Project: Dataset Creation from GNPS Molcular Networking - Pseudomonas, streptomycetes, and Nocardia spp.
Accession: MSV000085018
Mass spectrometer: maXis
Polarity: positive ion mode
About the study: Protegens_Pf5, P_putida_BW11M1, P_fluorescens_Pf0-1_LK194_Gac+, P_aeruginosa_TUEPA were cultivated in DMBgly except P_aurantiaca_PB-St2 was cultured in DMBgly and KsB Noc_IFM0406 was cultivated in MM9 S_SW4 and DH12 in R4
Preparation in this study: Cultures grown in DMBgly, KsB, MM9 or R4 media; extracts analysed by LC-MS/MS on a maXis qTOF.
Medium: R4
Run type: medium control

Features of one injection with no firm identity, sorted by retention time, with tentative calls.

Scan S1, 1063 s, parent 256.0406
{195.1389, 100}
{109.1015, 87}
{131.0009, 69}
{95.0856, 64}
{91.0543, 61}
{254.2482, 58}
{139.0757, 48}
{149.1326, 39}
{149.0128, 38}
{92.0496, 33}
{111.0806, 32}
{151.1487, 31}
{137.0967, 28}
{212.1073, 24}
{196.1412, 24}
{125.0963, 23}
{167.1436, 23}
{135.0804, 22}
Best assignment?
By mass alone: 92.0496 C6H6N+, 91.0543 C7H7+. Often a marker: 91.0543 (benzyl or tropylium); isomers are possible. No confident formula. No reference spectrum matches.

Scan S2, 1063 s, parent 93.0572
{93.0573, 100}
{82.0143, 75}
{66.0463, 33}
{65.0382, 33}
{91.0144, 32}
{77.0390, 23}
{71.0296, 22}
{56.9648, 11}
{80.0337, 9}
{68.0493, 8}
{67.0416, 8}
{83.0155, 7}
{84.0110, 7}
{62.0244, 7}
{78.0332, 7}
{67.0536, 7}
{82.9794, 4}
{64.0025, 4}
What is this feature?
Losses from the precursor: HCN to 66.0463. By mass alone: 78.0332 C5H4N+, 77.0390 C6H5+, 65.0382 C5H5+. No confident formula. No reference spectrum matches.

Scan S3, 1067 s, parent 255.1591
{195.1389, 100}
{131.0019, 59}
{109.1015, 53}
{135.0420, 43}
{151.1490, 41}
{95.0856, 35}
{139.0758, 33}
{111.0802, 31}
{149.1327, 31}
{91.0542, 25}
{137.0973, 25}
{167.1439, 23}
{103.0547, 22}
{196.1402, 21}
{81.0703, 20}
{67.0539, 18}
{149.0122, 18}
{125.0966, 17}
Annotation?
Losses from the precursor: C2H4O2 to 195.1389, C6H10O4 to 109.1015. By mass alone: 167.1439 C11H19O+, 151.1490 C11H19+, 149.1327 C11H17+, 137.0973 C9H13O+, 125.0966 C8H13O+, 109.1015 C8H13+, 95.0856 C7H11+, 91.0542 C7H7+, 81.0703 C6H9+, 67.0539 C5H7+. Often a marker: 91.0542 (benzyl or tropylium); isomers are possible. No confident formula. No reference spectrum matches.

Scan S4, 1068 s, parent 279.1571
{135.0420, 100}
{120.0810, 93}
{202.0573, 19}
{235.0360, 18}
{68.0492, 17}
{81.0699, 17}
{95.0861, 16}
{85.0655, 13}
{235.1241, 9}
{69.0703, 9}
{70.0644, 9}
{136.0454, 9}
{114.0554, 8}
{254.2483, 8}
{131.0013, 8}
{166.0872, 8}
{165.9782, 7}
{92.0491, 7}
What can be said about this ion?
By mass alone: 120.0810 C8H10N+, 114.0554 C5H8NO2+, 95.0861 C7H11+, 92.0491 C6H6N+, 85.0655 C5H9O+, 81.0699 C6H9+, 70.0644 C4H8N+, 69.0703 C5H9+, 68.0492 C4H6N+. Often a marker: 120.0810 (phenylalanine immonium); isomers are possible. No confident formula. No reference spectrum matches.

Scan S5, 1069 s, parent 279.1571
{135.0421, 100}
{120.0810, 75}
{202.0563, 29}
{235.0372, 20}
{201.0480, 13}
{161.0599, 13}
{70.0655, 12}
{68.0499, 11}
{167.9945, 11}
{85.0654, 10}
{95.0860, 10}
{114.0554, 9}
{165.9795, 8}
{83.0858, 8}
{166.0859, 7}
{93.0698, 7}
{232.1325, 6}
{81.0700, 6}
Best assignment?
By mass alone: 120.0810 C8H10N+, 114.0554 C5H8NO2+, 95.0860 C7H11+, 93.0698 C7H9+, 85.0654 C5H9O+, 83.0858 C6H11+, 81.0700 C6H9+, 70.0655 C4H8N+, 68.0499 C4H6N+. Often a marker: 120.0810 (phenylalanine immonium); isomers are possible. No confident formula. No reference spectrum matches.

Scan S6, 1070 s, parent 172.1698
{116.1073, 100} = C6H14NO+ (loss of C4H8)
{130.1590, 43} = C8H20N+ (loss of C2H2O)
{172.1702, 30} = precursor
{60.0443, 26} = C2H6NO+
{122.0191, 12}
{117.1103, 11}
{88.0136, 9}
{74.0963, 9} = C4H12N+ (loss of C6H10O)
{104.0089, 7}
{86.0973, 5} = C5H12N+ (loss of C5H10O)
{57.0695, 5} = C4H9+
{108.9866, 5}
{56.9652, 4}
{80.9922, 4}
{119.0878, 3}
{84.9592, 3}
Which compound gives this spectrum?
Tentatively N,N-Dibutylacetamide, CCCCN(CCCC)C(C)=O (C10H21NO, [M+H]+).
Possible structures for C10H21NO [M+H]+ (probability): 0.67 N,N-Dibutylacetamide, CCCCN(CCCC)C(C)=O; 0.33 none of these

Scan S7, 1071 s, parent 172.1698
{116.1072, 100} = C6H14NO+ (loss of C4H8)
{130.1594, 54} = C8H20N+ (loss of C2H2O)
{172.1703, 43} = precursor
{60.0443, 34} = C2H6NO+
{74.0964, 20} = C4H12N+ (loss of C6H10O)
{131.1623, 9}
{117.1103, 6}
{88.0145, 6}
{72.0808, 5} = C4H10N+
{122.0185, 5}
{91.0544, 4}
{104.0082, 4}
{69.0695, 4}
{86.0966, 3}
Which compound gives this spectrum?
Tentatively N,N-Dibutylacetamide, CCCCN(CCCC)C(C)=O (C10H21NO, [M+H]+).
Possible structures for C10H21NO [M+H]+ (probability): 0.68 N,N-Dibutylacetamide, CCCCN(CCCC)C(C)=O; 0.32 none of these

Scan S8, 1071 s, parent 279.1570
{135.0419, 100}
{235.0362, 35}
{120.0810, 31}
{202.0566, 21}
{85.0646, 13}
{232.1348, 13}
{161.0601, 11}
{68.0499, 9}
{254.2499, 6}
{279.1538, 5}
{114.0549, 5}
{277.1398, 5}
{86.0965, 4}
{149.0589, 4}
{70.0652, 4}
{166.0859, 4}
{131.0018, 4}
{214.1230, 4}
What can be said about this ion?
By mass alone: 120.0810 C8H10N+, 68.0499 C4H6N+. Often a marker: 120.0810 (phenylalanine immonium); isomers are possible. No confident formula. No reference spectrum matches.

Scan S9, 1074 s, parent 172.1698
{116.1071, 100} = C6H14NO+ from *N(CCCC)C(C)=O
{130.1597, 66} = C8H20N+ (loss of C2H2O)
{172.1700, 53} = precursor
{60.0445, 42} = C2H6NO+
{74.0965, 17} = C4H12N+ (loss of C6H10O)
{117.1102, 8}
{131.1629, 6}
{86.0968, 4} = C5H12N+ (loss of C5H10O)
{57.0698, 4} = C4H9+ from *CCCC
Best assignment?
[M+H]+ of C10H21NO, probably N,N-Dibutylacetamide, CCCCN(CCCC)C(C)=O.
Possible structures for C10H21NO [M+H]+ (probability): 0.70 N,N-Dibutylacetamide, CCCCN(CCCC)C(C)=O; 0.30 none of these

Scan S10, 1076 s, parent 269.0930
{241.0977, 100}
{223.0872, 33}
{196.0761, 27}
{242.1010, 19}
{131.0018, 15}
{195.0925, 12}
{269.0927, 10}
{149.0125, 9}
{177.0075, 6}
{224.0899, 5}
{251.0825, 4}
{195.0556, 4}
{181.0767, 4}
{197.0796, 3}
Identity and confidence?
Losses from the precursor: CO to 241.0977, CH2O2 to 223.0872, C2H2O3 to 195.0925. Ranked ion formulas (unconfirmed): C15H13N2O3+ 0.71. Top candidate: [M+H]+ of C15H12N2O3. Assuming C15H13N2O3+: main product ions: 251.0825 C15H11N2O2+, 241.0977 C14H13N2O2+, 223.0872 C14H11N2O+, 196.0761 C13H10NO+, 195.0925 C13H11N2+, 195.0556 C12H7N2O+. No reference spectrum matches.

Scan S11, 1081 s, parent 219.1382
{177.0914, 100} = C11H13O2+ (loss of C3H6)
{131.0020, 69}
{149.0125, 35}
{164.0831, 34} = C10H12O2+•
{149.0600, 22} = C9H9O2+ (loss of C5H10)
{112.9910, 20}
{95.0860, 19} = C7H11+
{135.0439, 19} = C8H7O2+ (loss of C6H12)
{121.0651, 18} = C8H9O+ (loss of C6H10O)
{149.0965, 17} = C10H13O+ (loss of C4H6O)
{56.9645, 16}
{191.1073, 15} = C12H15O2+ (loss of C2H4)
{91.0544, 14} = C7H7+
{177.0076, 14}
{178.0962, 13}
{69.0697, 12} = C5H9+
{82.9812, 11}
{86.9757, 11}
What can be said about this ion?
Ion C14H19O2+, likely [M+H]+ of C14H18O2; structure open.

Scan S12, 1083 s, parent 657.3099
{657.3110, 100} = precursor
{413.1797, 59}
{453.2109, 35}
{414.1830, 12}
{454.2144, 7}
{227.0895, 6} = C9H16NaO5+
{267.1212, 5} = C12H20NaO5+
{245.1389, 5} = C12H21O5+
{415.1860, 3}
What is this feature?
Best ion formula, uncertain: C30H50NaO14+.

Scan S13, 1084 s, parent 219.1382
{177.0918, 100} = C11H13O2+ (loss of C3H6)
{131.0019, 77}
{149.0124, 47}
{164.0839, 35} = C10H12O2+•
{121.0653, 25} = C8H9O+ (loss of C6H10O)
{201.1026, 21}
{135.0443, 20} = C8H7O2+ (loss of C6H12)
{191.1071, 19} = C12H15O2+ (loss of C2H4)
{91.0543, 17} = C7H7+
{95.0860, 16} = C7H11+
{56.9650, 14}
{81.0708, 12} = C6H9+
{112.9913, 11}
{178.0948, 11}
{149.0602, 10} = C9H9O2+ (loss of C5H10)
{219.1373, 10} = precursor
{69.0699, 9} = C5H9+
{204.0895, 9}
What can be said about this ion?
Ion C14H19O2+, likely [M+H]+ of C14H18O2; structure open.

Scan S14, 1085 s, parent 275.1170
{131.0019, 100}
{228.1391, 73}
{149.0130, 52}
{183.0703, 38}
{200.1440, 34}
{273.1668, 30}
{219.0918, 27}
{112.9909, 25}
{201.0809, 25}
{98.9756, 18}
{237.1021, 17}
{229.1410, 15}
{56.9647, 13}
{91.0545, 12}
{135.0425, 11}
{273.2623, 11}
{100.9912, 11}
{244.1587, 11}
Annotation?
Best ion formula, uncertain: C18H15N2O+. A better scan would help confirm this. Some main peaks are unassigned, so the spectrum may be mixed.

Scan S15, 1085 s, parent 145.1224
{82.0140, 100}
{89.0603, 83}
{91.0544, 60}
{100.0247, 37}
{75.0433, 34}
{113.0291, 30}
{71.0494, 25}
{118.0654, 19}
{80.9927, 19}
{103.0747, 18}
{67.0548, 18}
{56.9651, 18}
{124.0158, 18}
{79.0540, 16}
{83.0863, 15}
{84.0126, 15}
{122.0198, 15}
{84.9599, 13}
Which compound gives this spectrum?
Ion C8H17O2+, likely [M+H]+ of C8H16O2; structure open. Some main peaks are unassigned, so the spectrum may be mixed.

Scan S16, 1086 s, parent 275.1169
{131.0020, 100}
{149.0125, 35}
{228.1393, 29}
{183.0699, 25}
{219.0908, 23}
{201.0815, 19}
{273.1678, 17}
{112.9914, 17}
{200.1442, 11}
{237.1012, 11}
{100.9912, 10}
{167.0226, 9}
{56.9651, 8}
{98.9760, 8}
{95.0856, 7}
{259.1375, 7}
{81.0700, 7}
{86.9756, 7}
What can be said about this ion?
The ion is C18H15N2O+. A better scan would help confirm this. Some main peaks are unassigned, so the spectrum may be mixed.

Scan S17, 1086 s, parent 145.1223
{82.0140, 100}
{89.0602, 87}
{75.0445, 63} = C3H7O2+ (loss of C5H10)
{67.0543, 43} = C5H7+ (loss of C3H10O2)
{91.0543, 32}
{100.0241, 27}
{71.0493, 27} = C4H7O+ (loss of C4H10O)
{103.0758, 23} = C5H11O2+ (loss of C3H6)
{113.0290, 21}
{69.0700, 21} = C5H9+ (loss of C3H8O2)
{83.0856, 16} = C6H11+ (loss of C2H6O2)
{81.0698, 16} = C6H9+ (loss of C2H8O2)
{57.0702, 14} = C4H9+ (loss of C4H8O2)
{124.0146, 14}
{118.0646, 14}
{62.9290, 13}
{122.0195, 12}
{104.0091, 11}
What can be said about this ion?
Ion C8H17O2+, likely [M+H]+ of C8H16O2; structure open.
Possible structures for C8H16O2 [M+H]+ (probability): 0.14 octanoate, CCCCCCCC(=O)O; 0.07 6-Methylheptanoic acid, CC(C)CCCCC(=O)O; 0.03 5-Methylheptanoic acid, CCC(C)CCCC(=O)O; 0.76 none of these

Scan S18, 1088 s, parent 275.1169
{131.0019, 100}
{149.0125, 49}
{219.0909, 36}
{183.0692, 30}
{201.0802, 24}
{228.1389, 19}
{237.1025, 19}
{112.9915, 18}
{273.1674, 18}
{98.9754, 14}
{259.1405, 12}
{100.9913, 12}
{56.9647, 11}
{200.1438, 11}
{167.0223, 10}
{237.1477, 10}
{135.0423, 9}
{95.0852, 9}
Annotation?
The ion is C18H15N2O+. A better scan would help confirm this. Some main peaks are unassigned, so the spectrum may be mixed.

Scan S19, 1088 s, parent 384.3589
{226.2171, 100} = C14H28NO+
{142.1230, 29} = C8H16NO+
{227.2209, 16}
{384.3595, 5} = precursor
{203.0716, 3}
{198.1860, 3}
Which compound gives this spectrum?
Best ion formula, uncertain: C22H46N3O2+.

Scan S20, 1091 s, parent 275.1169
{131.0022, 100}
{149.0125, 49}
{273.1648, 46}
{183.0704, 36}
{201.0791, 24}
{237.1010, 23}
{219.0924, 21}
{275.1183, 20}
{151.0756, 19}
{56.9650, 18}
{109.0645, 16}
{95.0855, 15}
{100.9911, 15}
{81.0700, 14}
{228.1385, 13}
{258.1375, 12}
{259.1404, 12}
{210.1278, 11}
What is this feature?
The ion is C18H15N2O+. A better scan would help confirm this. Some main peaks are unassigned, so the spectrum may be mixed.

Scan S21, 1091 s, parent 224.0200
{224.0204, 100} = precursor
{167.9940, 18} = C7H6NS2+ (loss of C3H4O)
{182.0094, 13} = C8H8NS2+ (loss of C2H2O)
{166.9864, 12} = C7H5NS2+•
{162.0374, 8} = C9H8NS+ (loss of CH2OS)
{181.0015, 8} = C8H7NS2+•
{183.0699, 7}
{219.0915, 7}
{148.0216, 6} = C8H6NS+ (loss of C2H4OS)
{184.0997, 6}
{191.0406, 6} = C10H9NOS+•
{201.0806, 5}
{205.1600, 5}
{131.0027, 5}
{149.0128, 3}
{95.0853, 3}
{190.0324, 3} = C10H8NOS+ (loss of H2S)
{207.0564, 3}
What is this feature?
Ion C10H10NOS2+, likely [M+H]+ of C10H9NOS2; structure open. Likely class: Benzothiazoles.
Possible structures for C10H9NOS2 [M+H]+ (probability): 0.43 1-(1,3-benzothiazol-2-ylsulfanyl)propan-2-one, CC(=O)CSc1nc2ccccc2s1; 0.03 CSc1sc(C#N)c2c1C(=O)CCC2; 0.54 none of these

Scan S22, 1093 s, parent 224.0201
{224.0202, 100} = precursor
{167.9941, 71} = C7H6NS2+ from *Sc1nc2ccccc2s1
{166.9862, 57} = C7H5NS2+•
{148.0223, 26} = C8H6NS+ (loss of C2H4OS)
{181.0022, 26} = C8H7NS2+•
{182.0090, 21} = C8H8NS2+ (loss of C2H2O)
{131.0018, 20}
{162.0377, 19} = C9H8NS+ (loss of CH2OS)
{191.0408, 15} = C10H9NOS+•
{184.1006, 15}
{183.0695, 11}
{210.1256, 10}
{207.0559, 10}
{201.0797, 9}
{168.9970, 9}
{179.9942, 7} = C8H6NS2+ (loss of C2H4O)
{176.0171, 6} = C9H6NOS+ (loss of CH4S)
{181.1015, 6}
Which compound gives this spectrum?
[M+H]+ of C10H9NOS2, probably 1-(1,3-benzothiazol-2-ylsulfanyl)propan-2-one, CC(=O)CSc1nc2ccccc2s1. Likely class: Benzothiazoles.
Possible structures for C10H9NOS2 [M+H]+ (probability): 0.70 1-(1,3-benzothiazol-2-ylsulfanyl)propan-2-one, CC(=O)CSc1nc2ccccc2s1; 0.30 none of these

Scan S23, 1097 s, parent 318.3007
{270.2800, 100} = C17H36NO+ (loss of CH4O2)
{318.3012, 73} = precursor
{271.2834, 20}
{74.0601, 9} = C3H8NO+
{122.0809, 7} = C4H12NO3+
{210.1286, 7}
{88.0760, 6} = C4H10NO+
{300.2899, 6} = C18H38NO2+ (loss of H2O)
{131.0016, 4}
{256.2643, 4}
{118.0862, 3}
Best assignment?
Best ion formula, uncertain: C18H40NO3+.

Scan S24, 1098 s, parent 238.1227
{238.1234, 100} = precursor
{210.1283, 67} = C15H16N+ (loss of CO)
{135.0423, 10}
{211.1316, 10}
{196.1116, 7} = C14H14N+ (loss of C2H2O)
{131.0021, 6}
{149.0127, 5}
{223.1002, 4}
{190.1236, 3}
{220.1129, 2}
What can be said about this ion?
Best ion formula, uncertain: C16H16NO+.

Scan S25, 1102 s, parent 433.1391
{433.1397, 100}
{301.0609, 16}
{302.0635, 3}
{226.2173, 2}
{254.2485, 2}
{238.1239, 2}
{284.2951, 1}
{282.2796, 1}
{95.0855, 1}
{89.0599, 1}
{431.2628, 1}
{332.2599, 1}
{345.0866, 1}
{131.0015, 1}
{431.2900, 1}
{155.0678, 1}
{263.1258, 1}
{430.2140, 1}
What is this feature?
By mass alone: 95.0855 C7H11+, 89.0599 C4H9O2+. No confident formula. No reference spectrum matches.
